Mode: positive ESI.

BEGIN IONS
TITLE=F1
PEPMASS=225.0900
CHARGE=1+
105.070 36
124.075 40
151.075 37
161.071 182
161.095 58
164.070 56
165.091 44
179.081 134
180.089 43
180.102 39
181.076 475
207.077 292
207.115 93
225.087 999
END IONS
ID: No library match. Formula: undetermined. By mass alone: 151.075 C9H11O2+, 105.070 C8H9+. Retention time: 3.0 min.

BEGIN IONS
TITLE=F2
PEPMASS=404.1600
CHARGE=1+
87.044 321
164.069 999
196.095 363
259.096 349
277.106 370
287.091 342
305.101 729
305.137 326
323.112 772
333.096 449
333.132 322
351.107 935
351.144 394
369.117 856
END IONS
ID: Likely metal adduct ion. Estimated probability 0.66. Retention time: 3.0 min.

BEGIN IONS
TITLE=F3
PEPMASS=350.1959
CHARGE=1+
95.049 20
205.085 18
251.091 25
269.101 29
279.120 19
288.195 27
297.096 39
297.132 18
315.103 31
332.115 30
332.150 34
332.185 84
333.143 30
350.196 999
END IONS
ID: Best ion formula, uncertain: C19H28NO5+. A better scan would help confirm this. Estimated probability 0.83. Retention time: 3.1 min.
Annotated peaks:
95.049 C6H7O+
205.085 C12H13O3+
251.091 C13H15O5+ (C6H13N lost)
288.195 C18H26NO2+ (CH2O3 lost)
332.185 C19H26NO4+ (H2O lost)
350.196 C19H28NO5+ (precursor)
